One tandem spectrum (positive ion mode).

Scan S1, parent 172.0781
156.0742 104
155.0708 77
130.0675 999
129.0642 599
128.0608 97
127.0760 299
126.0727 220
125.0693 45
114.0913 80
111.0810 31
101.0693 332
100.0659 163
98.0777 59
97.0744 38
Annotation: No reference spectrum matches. No formula scored well. Precursor loses C2H2O to 130.0675, CH2O2 to 126.0727. Low-mass fragments fit 114.0913 C6H12NO+. Eluted at 3.1 min. Energy setting: 40.

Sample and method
Organism: Caenorhabditis elegans
Method: positive mode
Treatment: heat shock
Extract: Unfractionated
Data set: Heatshock response of C. elegans using IROA (II)
Repository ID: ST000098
